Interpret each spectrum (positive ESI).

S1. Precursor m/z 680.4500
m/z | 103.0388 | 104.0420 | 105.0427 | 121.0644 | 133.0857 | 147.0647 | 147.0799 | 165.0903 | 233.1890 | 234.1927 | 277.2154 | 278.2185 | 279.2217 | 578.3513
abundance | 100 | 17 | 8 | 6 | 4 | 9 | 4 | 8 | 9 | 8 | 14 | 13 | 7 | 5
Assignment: Ion formula probably C34H64NO12+. What was isolated is the M+2 isotope of that ion. Estimated probability 0.60. RT = 16.5 min

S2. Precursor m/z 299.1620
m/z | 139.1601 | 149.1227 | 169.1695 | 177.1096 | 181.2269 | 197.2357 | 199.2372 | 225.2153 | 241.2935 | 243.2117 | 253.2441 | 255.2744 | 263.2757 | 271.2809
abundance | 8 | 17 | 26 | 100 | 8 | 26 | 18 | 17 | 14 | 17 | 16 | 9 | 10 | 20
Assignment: Ion formula probably C17H24NaO3+. This ion alone may not settle the call. Some main peaks are unassigned, so the spectrum may be mixed. RT = 13.2 min

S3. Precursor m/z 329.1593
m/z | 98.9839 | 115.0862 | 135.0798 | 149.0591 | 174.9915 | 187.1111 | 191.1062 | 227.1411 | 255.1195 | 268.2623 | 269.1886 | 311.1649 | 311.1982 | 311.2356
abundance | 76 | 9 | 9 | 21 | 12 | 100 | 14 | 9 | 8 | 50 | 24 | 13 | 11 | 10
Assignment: Small ions: 115.0862 C5H11N2O+. RT = 18.1 min

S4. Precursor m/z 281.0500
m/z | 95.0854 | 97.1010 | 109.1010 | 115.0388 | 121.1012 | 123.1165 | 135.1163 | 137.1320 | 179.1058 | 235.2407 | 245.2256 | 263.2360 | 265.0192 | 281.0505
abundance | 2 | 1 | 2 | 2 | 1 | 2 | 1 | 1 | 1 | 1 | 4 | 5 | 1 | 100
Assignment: Small ions: 115.0388 C5H7O3+. RT = 18.1 min

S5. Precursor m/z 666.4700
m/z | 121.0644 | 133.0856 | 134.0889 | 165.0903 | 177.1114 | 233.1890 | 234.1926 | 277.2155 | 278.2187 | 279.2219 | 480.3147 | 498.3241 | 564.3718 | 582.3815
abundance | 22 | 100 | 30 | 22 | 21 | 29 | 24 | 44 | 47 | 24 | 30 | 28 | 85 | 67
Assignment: Ion formula probably C34H66NO11+. What was isolated is the M+2 isotope of that ion. Estimated probability 0.75. RT = 14.5 min

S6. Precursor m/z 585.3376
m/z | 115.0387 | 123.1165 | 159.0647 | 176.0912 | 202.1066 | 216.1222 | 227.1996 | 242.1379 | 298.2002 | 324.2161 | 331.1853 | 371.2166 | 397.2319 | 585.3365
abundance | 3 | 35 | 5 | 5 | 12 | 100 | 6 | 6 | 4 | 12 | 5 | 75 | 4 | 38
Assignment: Small ions: 123.1165 C9H15+. Ranked ion formulas (unconfirmed): C29H49N2O10+ (100% of fragment height). RT = 15.6 min

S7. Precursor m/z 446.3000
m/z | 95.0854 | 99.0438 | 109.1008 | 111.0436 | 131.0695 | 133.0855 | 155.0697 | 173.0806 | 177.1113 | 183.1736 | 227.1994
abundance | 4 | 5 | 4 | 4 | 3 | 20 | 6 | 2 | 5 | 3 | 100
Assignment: Ranked ion formulas (unconfirmed): C25H40N3O4+ (87% of fragment height). RT = 15.3 min

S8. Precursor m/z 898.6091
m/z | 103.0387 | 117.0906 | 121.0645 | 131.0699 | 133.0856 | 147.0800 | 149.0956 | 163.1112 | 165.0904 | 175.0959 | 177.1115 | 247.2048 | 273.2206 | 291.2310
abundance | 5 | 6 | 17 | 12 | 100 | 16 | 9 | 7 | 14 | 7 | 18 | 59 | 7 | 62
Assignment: Tentatively CCCCCCCCCc1ccc(OCCOCCOCCOCCOCCOCCOCCOCCOCCOCCOCCOCCOCCOCCOCCO)cc1 or a related isomer (C45H84O16, [M+NH4]+). Estimated probability 0.52. RT = 16.2 min.
Possible structures for C45H84O16 [M+NH4]+ (probability): 13% CCCCCCCCCc1ccc(OCCOCCOCCOCCOCCOCCOCCOCCOCCOCCOCCOCCOCCOCCOCCO)cc1; 4% CCCCCC(C)(CC)c1ccc(OCCOCCOCCOCCOCCOCCOCCOCCOCCOCCOCCOCCOCCOCCOCCO)cc1; 83% other
Annotated peaks: 103.0387 C4H7O3+; 117.0906 C6H13O2+; 121.0645 C8H9O+; 131.0699 C6H11O3+; 133.0856 C6H13O3+; 147.0800 C10H11O+; 149.0956 C10H13O+; 163.1112 C11H15O+; 165.0904 C10H13O2+; 175.0959 C8H15O4+; 177.1115 C8H17O4+; 247.2048 C17H27O+; 273.2206 C19H29O+; 291.2310 C19H31O2+

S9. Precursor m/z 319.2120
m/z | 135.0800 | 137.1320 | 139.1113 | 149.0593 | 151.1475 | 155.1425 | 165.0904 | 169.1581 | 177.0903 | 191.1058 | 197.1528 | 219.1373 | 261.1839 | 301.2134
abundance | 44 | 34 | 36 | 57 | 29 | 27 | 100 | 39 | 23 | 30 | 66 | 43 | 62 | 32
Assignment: Small ions: 151.1475 C11H19+, 137.1320 C10H17+. Ranked ion formulas (unconfirmed): C17H27N4O2+ (92% of fragment height). RT = 16.7 min

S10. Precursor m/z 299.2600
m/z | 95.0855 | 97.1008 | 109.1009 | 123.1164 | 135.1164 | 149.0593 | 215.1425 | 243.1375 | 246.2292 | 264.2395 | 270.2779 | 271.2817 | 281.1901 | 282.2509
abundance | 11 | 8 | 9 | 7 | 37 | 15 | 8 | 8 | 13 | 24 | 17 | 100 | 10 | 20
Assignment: Small ions: 97.1008 C7H13+, 95.0855 C7H11+. RT = 18.0 min

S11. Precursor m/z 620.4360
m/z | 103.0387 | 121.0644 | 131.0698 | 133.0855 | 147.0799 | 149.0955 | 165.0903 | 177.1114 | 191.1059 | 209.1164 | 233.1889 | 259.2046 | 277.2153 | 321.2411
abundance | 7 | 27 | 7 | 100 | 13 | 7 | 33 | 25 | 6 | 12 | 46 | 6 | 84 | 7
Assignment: Tentatively CCCCCCCCc1ccc(OCCOCCOCCOCCOCCOCCOCCOCCOCCO)cc1 or a related isomer (C32H58O10, [M+NH4]+). Estimated probability 0.52. RT = 15.8 min.
Possible structures for C32H58O10 [M+NH4]+ (probability): 30% Igepal CA, CC(C)(C)CC(C)(C)c1ccc(OCCOCCOCCOCCOCCOCCOCCOCCOCCO)cc1; 14% CCCCCCCCc1ccc(OCCOCCOCCOCCOCCOCCOCCOCCOCCO)cc1; 56% other
Annotated peaks: 103.0387 C4H7O3+; 121.0644 C8H9O+; 131.0698 C6H11O3+; 133.0855 C6H13O3+; 147.0799 C10H11O+; 149.0955 C10H13O+; 165.0903 C10H13O2+; 177.1114 C8H17O4+; 191.1059 C12H15O2+; 209.1164 C12H17O3+; 233.1889 C16H25O+; 259.2046 C18H27O+; 277.2153 C18H29O2+; 321.2411 C20H33O3+

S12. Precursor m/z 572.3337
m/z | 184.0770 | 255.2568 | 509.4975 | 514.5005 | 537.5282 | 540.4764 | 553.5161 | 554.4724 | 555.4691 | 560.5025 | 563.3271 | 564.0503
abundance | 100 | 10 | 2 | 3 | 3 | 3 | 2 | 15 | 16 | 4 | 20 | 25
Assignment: Ion formula probably C29H51NO8P+. RT = 18.6 min

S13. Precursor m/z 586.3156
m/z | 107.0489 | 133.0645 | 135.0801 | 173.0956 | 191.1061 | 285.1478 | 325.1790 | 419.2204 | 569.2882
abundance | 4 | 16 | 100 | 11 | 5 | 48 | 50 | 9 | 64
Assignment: Tentatively CC(C)(c1ccc(O)cc1)c1ccc(OCC(O)COc2ccc(C(C)(C)c3ccc(OCC4CO4)cc3)cc2)cc1 or a related isomer (C36H40O6, [M+NH4]+). Likely class: Benzene and substituted derivatives. Estimated probability 0.50. RT = 15.0 min.
Possible structures for C36H40O6 [M+NH4]+ (probability): 22% CC(C)(c1ccc(O)cc1)c1ccc(OCC(O)COc2ccc(C(C)(C)c3ccc(OCC4CO4)cc3)cc2)cc1; 22% CC1(C)c2ccc(cc2)OCC(O)COc2ccc(cc2)C(C)(C)c2ccc(cc2)OCC(O)COc2ccc1cc2; 56% other
Annotated peaks: 107.0489 C7H7O+; 133.0645 C9H9O+; 135.0801 C9H11O+; 173.0956 C12H13O+; 191.1061 C12H15O2+; 285.1478 C18H21O3+; 325.1790 C21H25O3+; 419.2204 C27H31O4+; 569.2882 C36H41O6+ loss of NH3

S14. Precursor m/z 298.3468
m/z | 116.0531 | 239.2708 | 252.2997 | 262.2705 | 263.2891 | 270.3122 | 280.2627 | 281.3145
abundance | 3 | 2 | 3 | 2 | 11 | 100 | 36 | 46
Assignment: Ion formula probably C20H44N+. RT = 18.6 min

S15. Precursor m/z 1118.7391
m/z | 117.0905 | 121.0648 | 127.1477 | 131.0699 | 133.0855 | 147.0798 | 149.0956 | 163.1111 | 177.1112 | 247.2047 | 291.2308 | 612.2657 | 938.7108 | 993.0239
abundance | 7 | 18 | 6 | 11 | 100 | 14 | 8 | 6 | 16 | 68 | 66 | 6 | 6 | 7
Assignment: Small ions: 127.1477 C9H19+, 121.0648 C8H9O+. RT = 15.4 min

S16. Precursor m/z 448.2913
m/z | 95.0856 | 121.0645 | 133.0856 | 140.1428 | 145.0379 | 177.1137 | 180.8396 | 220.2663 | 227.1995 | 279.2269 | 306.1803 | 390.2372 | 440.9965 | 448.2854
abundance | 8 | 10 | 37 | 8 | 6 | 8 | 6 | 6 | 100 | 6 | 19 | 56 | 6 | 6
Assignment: Small ions: 140.1428 C9H18N+, 95.0856 C7H11+. RT = 15.2 min

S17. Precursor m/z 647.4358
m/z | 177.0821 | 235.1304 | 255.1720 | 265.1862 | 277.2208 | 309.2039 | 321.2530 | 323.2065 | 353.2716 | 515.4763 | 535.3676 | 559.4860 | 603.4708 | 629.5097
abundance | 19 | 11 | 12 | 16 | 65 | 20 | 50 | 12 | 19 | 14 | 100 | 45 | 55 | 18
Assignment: Ion formula C34H63O11+; adduct and structure open. A better scan would help confirm this. Some main peaks are unassigned, so the spectrum may be mixed. RT = 14.6 min

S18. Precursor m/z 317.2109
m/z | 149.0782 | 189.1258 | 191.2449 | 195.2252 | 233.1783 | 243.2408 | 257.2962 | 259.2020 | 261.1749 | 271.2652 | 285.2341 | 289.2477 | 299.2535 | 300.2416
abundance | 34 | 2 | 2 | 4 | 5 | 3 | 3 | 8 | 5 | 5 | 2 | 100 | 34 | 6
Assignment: Ion formula C20H29O3+; adduct and structure open. A better scan would help confirm this. Some main peaks are unassigned, so the spectrum may be mixed. RT = 12.7 min

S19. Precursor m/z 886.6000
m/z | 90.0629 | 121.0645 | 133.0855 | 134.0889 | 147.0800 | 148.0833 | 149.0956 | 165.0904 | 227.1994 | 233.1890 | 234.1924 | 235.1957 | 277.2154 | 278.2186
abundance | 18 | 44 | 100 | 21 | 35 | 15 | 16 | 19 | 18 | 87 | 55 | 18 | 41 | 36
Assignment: Ion formula probably C44H86NO16+. What was isolated is the M+2 isotope of that ion. Estimated probability 0.54. RT = 13.8 min

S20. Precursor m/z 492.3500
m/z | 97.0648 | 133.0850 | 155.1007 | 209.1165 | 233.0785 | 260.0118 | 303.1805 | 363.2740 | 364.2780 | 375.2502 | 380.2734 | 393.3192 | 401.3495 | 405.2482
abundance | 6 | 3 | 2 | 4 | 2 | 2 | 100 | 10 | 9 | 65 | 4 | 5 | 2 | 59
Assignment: Small ions: 97.0648 C6H9O+. Ranked ion formulas (unconfirmed): C25H50NO8+ (70% of fragment height). RT = 17.1 min

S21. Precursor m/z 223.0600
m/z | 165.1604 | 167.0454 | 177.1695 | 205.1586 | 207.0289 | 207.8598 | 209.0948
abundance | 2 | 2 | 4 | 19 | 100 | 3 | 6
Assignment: Ion formula probably C11H11O5+. Estimated probability 0.60. RT = 13.5 min.
Annotated peaks: 207.0289 C10H7O5+ loss of CH4

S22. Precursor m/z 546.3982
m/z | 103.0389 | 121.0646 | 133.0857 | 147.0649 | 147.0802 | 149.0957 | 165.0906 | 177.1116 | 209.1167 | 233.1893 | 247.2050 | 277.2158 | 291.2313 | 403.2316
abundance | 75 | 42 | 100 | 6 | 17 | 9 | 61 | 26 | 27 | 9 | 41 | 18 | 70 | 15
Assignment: Tentatively CCCCCCCCCc1ccc(OCCOCCOCCOCCOCCOCCOCCO)cc1 or a related isomer (C29H52O8, [M+NH4]+). Estimated probability 0.51. RT = 18.3 min.
Possible structures for C29H52O8 [M+NH4]+ (probability): 11% CCCCCCCCCc1ccc(OCCOCCOCCOCCOCCOCCOCCO)cc1; 11% CCCCCCC(C)(C)c1ccc(OCCOCCOCCOCCOCCOCCOCCO)cc1; 78% other
Annotated peaks: 103.0389 C4H7O3+; 121.0646 C8H9O+; 147.0649 C6H11O4+; 147.0802 C10H11O+; 149.0957 C10H13O+; 165.0906 C10H13O2+; 209.1167 C12H17O3+; 233.1893 C16H25O+; 247.2050 C17H27O+; 277.2158 C18H29O2+; 291.2313 C19H31O2+; 403.2316 C20H35O8+

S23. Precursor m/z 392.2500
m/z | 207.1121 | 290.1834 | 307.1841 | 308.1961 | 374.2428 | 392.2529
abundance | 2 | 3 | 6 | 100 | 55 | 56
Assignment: Ranked ion formulas (unconfirmed): C19H35N3NaO4+ (100% of fragment height). RT = 12.6 min

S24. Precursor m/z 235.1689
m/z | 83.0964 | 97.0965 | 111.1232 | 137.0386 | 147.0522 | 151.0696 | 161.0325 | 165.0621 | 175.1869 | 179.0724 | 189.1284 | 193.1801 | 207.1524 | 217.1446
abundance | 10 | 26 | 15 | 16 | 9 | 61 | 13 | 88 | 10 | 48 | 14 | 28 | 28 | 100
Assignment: Ion formula C15H23O2+; adduct and structure open. A better scan would help confirm this. Some main peaks are unassigned, so the spectrum may be mixed. RT = 15.1 min

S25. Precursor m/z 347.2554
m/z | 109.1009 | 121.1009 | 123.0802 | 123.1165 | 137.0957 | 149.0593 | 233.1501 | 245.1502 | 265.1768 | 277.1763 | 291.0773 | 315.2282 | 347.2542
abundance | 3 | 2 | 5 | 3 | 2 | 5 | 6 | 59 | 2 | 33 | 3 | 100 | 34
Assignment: Neutral losses: CH4O to 315.2282. Ranked ion formulas (unconfirmed): C20H36NaO3+ (97% of fragment height). RT = 17.7 min

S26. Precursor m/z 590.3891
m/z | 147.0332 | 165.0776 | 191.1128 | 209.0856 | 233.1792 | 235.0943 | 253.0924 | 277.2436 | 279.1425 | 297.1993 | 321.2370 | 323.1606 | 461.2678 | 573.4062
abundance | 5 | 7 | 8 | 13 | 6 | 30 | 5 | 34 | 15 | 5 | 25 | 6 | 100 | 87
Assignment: Ion formula C30H56NO10+; adduct and structure open. A better scan would help confirm this. Some main peaks are unassigned, so the spectrum may be mixed. RT = 17.0 min

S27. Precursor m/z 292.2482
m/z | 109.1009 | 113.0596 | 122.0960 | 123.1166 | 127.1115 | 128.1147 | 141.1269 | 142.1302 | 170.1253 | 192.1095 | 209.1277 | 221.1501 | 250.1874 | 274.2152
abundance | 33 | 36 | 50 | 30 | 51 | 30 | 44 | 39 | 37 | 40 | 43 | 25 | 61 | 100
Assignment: Unknown. RT = 13.7 min

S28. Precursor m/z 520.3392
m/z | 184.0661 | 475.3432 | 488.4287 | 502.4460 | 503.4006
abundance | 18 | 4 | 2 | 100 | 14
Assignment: Ion formula C26H51NO7P+; adduct and structure open. A better scan would help confirm this. Some main peaks are unassigned, so the spectrum may be mixed. RT = 18.8 min

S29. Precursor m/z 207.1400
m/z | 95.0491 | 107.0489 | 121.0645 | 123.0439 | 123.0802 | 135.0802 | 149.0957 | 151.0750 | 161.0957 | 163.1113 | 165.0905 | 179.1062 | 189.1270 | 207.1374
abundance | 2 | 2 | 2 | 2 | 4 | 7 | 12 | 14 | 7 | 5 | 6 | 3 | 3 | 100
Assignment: Likely formula C13H18O2 ([M+H]+, ion C13H19O2+). Estimated probability 0.75. RT = 16.4 min.
Annotated peaks: 95.0491 C6H7O+; 107.0489 C7H7O+; 121.0645 C8H9O+ loss of C5H10O; 123.0439 C7H7O2+ loss of C6H12; 123.0802 C8H11O+ loss of C5H8O; 135.0802 C9H11O+ loss of C4H8O; 149.0957 C10H13O+ loss of C3H6O; 151.0750 C9H11O2+ loss of C4H8; 161.0957 C11H13O+ loss of C2H6O; 163.1113 C11H15O+ loss of C2H4O; 165.0905 C10H13O2+ loss of C3H6; 179.1062 C11H15O2+ loss of C2H4; 189.1270 C13H17O+ loss of H2O; 207.1374 precursor

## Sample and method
Source: Homo sapiens
Mass spectrometer: LTQ Orbitrap Velos
This injection: method: lipidomics LC-MS/MS, HSST3 column, positive mode; time: 24 h; treatment: icMERS-CoV infection; material: primary lung fibroblasts
Data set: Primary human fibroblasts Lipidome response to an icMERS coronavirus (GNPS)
